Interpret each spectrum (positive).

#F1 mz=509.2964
187.1446;1000 = C9H19N2O2+,
120.0815;593 = C8H10N+,
215.1390;508 = C10H19N2O3+,
86.0966;307 = C5H12N+,
233.1499;259 = C10H21N2O4+,
249.1246;258 = C13H17N2O3+,
277.1206;153 = C14H17N2O4+,
70.0660;146 = C4H8N+,
182.0812;146 = C9H12NO3+,
188.1468;142,
136.0757;138 = C8H10NO+,
169.0986;124 = C8H13N2O2+,
216.1421;112,
102.0536;91
Call: Ion C25H41N4O7+, likely [M+H]+ of C25H40N4O7; structure open. (p = 0.86). Observed at 197 s.

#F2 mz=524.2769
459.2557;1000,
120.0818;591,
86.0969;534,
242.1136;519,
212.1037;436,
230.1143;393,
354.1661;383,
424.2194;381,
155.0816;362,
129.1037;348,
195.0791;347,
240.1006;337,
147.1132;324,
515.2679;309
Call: Fragments with one fitting formula: 147.1132 C6H15N2O2+, 129.1037 C6H13N2O+, 120.0818 C8H10N+, 86.0969 C5H12N+. Commonly read as 120.0818 (phenylalanine immonium), 86.0969 (leucine or isoleucine immonium), though other structures fit. Formula: undetermined. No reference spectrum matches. Observed at 192 s.

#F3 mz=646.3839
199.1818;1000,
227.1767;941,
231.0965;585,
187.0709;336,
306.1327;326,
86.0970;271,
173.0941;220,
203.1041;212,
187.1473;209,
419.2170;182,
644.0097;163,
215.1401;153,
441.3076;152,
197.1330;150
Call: Fragments with one fitting formula: 86.0970 C5H12N+. Commonly read as 86.0970 (leucine or isoleucine immonium), though other structures fit. Formula: undetermined. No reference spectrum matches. Observed at 201 s.

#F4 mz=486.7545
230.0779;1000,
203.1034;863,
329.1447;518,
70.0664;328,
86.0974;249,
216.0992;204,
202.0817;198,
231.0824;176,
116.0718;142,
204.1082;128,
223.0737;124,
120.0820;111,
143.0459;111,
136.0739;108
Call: Fragments with one fitting formula: 143.0459 C5H7N2O3+, 120.0820 C8H10N+, 116.0718 C5H10NO2+, 86.0974 C5H12N+. Commonly read as 86.0974 (leucine or isoleucine immonium), though other structures fit. Formula: undetermined. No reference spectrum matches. Observed at 202 s.

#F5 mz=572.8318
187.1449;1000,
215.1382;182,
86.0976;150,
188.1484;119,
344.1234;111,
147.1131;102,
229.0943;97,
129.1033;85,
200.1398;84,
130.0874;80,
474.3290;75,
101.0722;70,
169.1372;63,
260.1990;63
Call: Fragments with one fitting formula: 147.1131 C6H15N2O2+, 130.0874 C6H12NO2+, 129.1033 C6H13N2O+, 101.0722 C4H9N2O+, 86.0976 C5H12N+. Formula: undetermined. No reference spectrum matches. Observed at 210 s.

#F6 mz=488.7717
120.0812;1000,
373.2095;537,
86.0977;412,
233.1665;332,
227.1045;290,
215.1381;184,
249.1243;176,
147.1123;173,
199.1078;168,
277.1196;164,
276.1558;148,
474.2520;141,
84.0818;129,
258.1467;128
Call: Fragments with one fitting formula: 120.0812 C8H10N+, 86.0977 C5H12N+, 84.0818 C5H10N+. Commonly read as 120.0812 (phenylalanine immonium), 86.0977 (leucine or isoleucine immonium), though other structures fit. Formula: undetermined. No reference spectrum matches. Observed at 205 s.

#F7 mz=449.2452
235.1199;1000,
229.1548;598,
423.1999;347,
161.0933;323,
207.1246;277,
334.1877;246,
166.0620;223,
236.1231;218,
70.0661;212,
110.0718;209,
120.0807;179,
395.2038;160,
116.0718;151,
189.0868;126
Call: Reads as magnesium adduct ion (MgC17H37N4O8+). (p = 0.81). Observed at 218 s.

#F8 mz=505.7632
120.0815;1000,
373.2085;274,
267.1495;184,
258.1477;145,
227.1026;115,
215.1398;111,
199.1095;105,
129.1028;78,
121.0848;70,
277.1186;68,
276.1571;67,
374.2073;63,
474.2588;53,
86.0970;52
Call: Fragments with one fitting formula: 120.0815 C8H10N+, 86.0970 C5H12N+. Commonly read as 120.0815 (phenylalanine immonium), though other structures fit. Formula: undetermined. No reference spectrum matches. Observed at 208 s.

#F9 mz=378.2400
185.1651;1000 = C10H21N2O+,
86.0969;856 = C5H12N+,
120.0816;540 = C8H10N+,
166.0860;409,
72.0823;386,
279.1735;208 = C18H21N3+•,
121.0860;158,
213.1607;110 = C11H21N2O2+,
172.1178;102,
87.1008;88,
84.0814;78 = C5H10N+,
217.1361;73,
180.1030;69 = C10H14NO2+,
110.0596;56 = C6H8NO+
Call: [M+H]+ of C20H31N3O4; a weak lead is Val-Ile-Phe, CCC(C)C(NC(=O)C(N)C(C)C)C(=O)NC(Cc1ccccc1)C(=O)O or something close to it. (p = 0.52). Observed at 215 s.
Possible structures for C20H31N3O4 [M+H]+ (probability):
Val-Leu-Phe, CC(C)CC(NC(=O)C(N)C(C)C)C(=O)NC(Cc1ccccc1)C(=O)O 0.19
Val-Ile-Phe, CCC(C)C(NC(=O)C(N)C(C)C)C(=O)NC(Cc1ccccc1)C(=O)O 0.08
something else 0.73

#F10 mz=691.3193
309.1236;1000 = C18H17N2O3+,
120.0811;396 = C8H10N+,
242.1511;345 = C11H20N3O3+,
283.1427;334,
175.0878;286 = C10H11N2O+,
310.1299;247,
219.1348;242 = C9H19N2O4+,
86.0972;229 = C5H12N+,
396.1576;205 = C21H22N3O5+,
222.0767;183 = C11H12NO4+,
371.1964;181,
292.0976;174 = C18H14NO3+,
132.1031;167 = C6H14NO2+,
527.2528;156
Call: Ion formula probably C33H47N4O12+. This scan alone may not settle the call. (p = 0.69). Observed at 197 s.

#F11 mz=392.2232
120.0811;1000 = C8H10N+,
200.1405;179,
294.1801;178,
86.0971;161 = C5H12N+,
147.1120;148,
165.1030;146,
166.0879;143 = C9H12NO2+,
104.0555;134,
129.1054;109,
183.1114;103,
146.0594;102,
103.0533;98,
136.0786;97,
84.0462;90
Call: Ion formula probably C25H30NO3+. (p = 0.56). Observed at 206 s.

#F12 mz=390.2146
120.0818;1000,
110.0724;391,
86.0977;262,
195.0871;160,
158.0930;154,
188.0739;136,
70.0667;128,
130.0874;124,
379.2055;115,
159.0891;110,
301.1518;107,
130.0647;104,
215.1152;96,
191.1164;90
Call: Fragments with one fitting formula: 158.0930 C6H12N3O2+, 130.0874 C6H12NO2+, 120.0818 C8H10N+, 86.0977 C5H12N+. Commonly read as 120.0818 (phenylalanine immonium), 86.0977 (leucine or isoleucine immonium), though other structures fit. Formula: undetermined. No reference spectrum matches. Observed at 208 s.

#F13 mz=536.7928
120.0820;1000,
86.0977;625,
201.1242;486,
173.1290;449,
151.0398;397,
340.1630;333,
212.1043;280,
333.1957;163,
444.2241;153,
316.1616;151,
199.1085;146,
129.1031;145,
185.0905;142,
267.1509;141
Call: Fragments with one fitting formula: 129.1031 C6H13N2O+, 120.0820 C8H10N+, 86.0977 C5H12N+. Commonly read as 120.0820 (phenylalanine immonium), 86.0977 (leucine or isoleucine immonium), though other structures fit. Formula: undetermined. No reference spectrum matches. Observed at 207 s.

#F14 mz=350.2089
86.0975;1000 = C5H12N+,
157.1344;989 = C8H17N2O+,
120.0818;950 = C8H10N+,
166.0884;166,
185.1315;103,
87.1005;97,
121.0856;88,
213.0976;50
Call: Likely Ile-Ala-Phe, CCC(C)C(N)C(=O)NC(C)C(=O)NC(Cc1ccccc1)C(=O)O or a close isomer (C18H27N3O4, [M+H]+). (p = 0.71). Observed at 209 s.
Possible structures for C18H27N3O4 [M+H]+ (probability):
Ile-Ala-Phe, CCC(C)C(N)C(=O)NC(C)C(=O)NC(Cc1ccccc1)C(=O)O 0.71
Leu-Ala-Phe, CC(C)CC(N)C(=O)NC(C)C(=O)NC(Cc1ccccc1)C(=O)O 0.06
something else 0.23

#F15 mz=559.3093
200.1396;1000 = C9H18N3O2+,
228.1355;397 = C10H18N3O3+,
213.1258;393,
243.1350;183 = C11H19N2O4+,
86.0977;178 = C5H12N+,
129.1035;158 = C6H13N2O+,
215.1388;134,
183.1127;129,
173.0925;116 = C7H13N2O3+,
201.0862;106 = C6H11N5O3+•,
70.0659;100 = C4H8N+,
201.1457;97,
136.0770;94 = C8H10NO+,
214.1545;91
Call: Ion C24H43N6O9+, likely [M+H]+ of C24H42N6O9; structure open. (p = 0.88). Observed at 193 s.

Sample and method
Species: Acinonyx jubatus
Acquired on: maXis
Run details: material: feces; method: C18 UHPLC, maXis Q-TOF, positive mode; extract: 50% methanol; treatment: beef-only diet
Study: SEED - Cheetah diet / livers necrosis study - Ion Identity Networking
Tags: cheetah, liver, diet, food, fecal
MassIVE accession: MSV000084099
